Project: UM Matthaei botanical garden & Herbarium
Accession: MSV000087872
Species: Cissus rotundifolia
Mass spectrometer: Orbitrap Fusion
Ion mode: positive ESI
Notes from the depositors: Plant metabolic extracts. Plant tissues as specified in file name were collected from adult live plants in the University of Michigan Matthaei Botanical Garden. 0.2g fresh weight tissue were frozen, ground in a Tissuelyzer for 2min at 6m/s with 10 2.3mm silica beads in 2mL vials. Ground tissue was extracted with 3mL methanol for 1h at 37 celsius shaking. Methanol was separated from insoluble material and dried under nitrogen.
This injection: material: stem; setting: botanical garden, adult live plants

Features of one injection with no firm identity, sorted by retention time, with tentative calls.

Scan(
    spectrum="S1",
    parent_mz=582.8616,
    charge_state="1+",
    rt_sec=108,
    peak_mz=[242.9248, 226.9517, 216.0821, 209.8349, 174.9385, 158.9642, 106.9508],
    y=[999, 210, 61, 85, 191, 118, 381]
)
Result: Reads as inorganic or metal-containing ion. Confidence 0.80.

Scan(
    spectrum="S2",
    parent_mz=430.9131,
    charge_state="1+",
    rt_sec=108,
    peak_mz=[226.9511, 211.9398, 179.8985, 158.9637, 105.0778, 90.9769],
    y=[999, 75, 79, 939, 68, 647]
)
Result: Reads as inorganic or metal-containing ion. Confidence 0.80.

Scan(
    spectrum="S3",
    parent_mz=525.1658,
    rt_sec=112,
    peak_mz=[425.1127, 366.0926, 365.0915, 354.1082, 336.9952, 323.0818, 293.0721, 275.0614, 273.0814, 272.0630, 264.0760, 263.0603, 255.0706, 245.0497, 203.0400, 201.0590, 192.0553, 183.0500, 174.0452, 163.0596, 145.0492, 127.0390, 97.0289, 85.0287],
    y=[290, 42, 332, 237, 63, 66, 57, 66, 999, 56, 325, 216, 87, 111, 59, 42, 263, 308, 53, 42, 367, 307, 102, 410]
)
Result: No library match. No confident formula. Fragments with one fitting formula: 127.0390 C6H7O3+, 97.0289 C5H5O2+, 85.0287 C4H5O2+.

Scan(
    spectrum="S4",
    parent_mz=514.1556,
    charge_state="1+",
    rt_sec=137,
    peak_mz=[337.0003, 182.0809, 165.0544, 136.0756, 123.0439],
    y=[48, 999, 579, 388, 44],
    ion=["C8H10NaO13+", "C9H12NO3+", "C9H9O3+", "C8H10NO+", "C7H7O2+"]
)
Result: Best ion formula, uncertain: C20H29NNaO13+. This ion alone may not settle the call. Confidence 0.70.

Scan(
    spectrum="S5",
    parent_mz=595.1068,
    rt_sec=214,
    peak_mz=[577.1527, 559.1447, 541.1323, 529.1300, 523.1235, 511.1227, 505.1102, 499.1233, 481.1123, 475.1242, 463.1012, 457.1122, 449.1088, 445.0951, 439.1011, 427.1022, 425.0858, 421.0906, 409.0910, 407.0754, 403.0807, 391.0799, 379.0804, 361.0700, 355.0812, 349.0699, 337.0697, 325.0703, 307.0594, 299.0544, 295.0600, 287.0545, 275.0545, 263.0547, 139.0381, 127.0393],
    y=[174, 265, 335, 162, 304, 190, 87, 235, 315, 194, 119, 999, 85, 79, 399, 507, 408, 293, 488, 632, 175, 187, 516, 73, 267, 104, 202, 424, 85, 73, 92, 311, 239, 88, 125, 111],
    ion=["", "", "", "", "C27H23O11+ (loss of C2O3)", "C26H23O11+ (loss of C3O3)", "", "", "C25H21O10+", "", "C25H19O9+", "", "", "", "C23H19O9+", "C22H19O9+", "C22H17O9+", "C23H17O8+", "C22H17O8+", "C22H15O8+", "C23H15O7+", "C22H15O7+", "C21H15O7+", "C21H13O6+", "C19H15O7+", "C20H13O6+", "C19H13O6+", "C18H13O6+", "C18H11O5+", "C16H11O6+", "C17H11O5+", "C15H11O6+", "C14H11O6+", "C13H11O6+", "", "C6H7O3+"]
)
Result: Best ion formula, uncertain: C29H23O14+. Confidence 0.54.

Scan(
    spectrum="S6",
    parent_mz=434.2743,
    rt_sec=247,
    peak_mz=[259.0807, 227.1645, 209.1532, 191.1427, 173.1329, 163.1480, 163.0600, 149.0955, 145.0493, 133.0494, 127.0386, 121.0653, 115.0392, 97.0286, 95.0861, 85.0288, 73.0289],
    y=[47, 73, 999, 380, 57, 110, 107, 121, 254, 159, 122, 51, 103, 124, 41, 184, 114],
    ion=["", "C13H23O3+", "C13H21O2+", "C13H19O+", "C13H17+", "C12H19+", "C6H11O5+", "C10H13O+", "C6H9O4+", "C5H9O4+", "C6H7O3+", "C8H9O+", "C5H7O3+", "C5H5O2+", "C7H11+", "C4H5O2+", "C3H5O2+"]
)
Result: Best ion formula, uncertain: C21H40NO8+. Confidence 0.69.

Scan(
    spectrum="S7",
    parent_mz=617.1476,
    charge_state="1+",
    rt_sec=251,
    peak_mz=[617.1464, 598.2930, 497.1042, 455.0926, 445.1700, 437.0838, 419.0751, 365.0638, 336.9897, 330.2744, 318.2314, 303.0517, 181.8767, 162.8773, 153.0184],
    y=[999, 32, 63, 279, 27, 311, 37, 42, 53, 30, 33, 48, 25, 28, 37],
    ion=["precursor", "", "C23H22NaO11+", "", "", "C21H18NaO9+", "C21H16NaO8+", "C18H14NaO7+", "", "", "", "", "", "", "C7H5O4+"]
)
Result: Ion C27H30NaO15+, likely [M+Na]+ of C27H30O15; structure open. Likely class: Flavonoids. A better scan would help confirm this. Confidence 0.93.

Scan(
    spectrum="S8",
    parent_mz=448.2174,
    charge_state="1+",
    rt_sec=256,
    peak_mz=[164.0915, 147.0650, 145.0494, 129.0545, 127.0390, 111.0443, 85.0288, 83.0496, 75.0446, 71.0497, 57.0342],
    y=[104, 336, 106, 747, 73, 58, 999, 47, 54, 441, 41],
    ion=["C6H14NO4+", "C6H11O4+", "C6H9O4+", "C6H9O3+", "C6H7O3+", "C6H7O2+", "C4H5O2+", "C5H7O+", "C3H7O2+", "C4H7O+", "C3H5O+"]
)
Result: [M+NH4]+ of C20H30O10; a weak lead is CC1OC(OC2C(O)C(CO)OC(OCCc3ccccc3)C2O)C(O)C(O)C1O or something close to it. Likely class: Organooxygen compounds. Confidence 0.52.
Ranked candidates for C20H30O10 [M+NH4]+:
2-Phenylethyl D-rutinoside, CC1OC(OCC2OC(OCCc3ccccc3)C(O)C(O)C2O)C(O)C(O)C1O 30%
CC1OC(OC2C(O)C(CO)OC(OCCc3ccccc3)C2O)C(O)C(O)C1O 5%
CC1OC(OC2C(OCCc3ccccc3)OC(CO)C(O)C2O)C(O)C(O)C1O 4%
none of these 61%
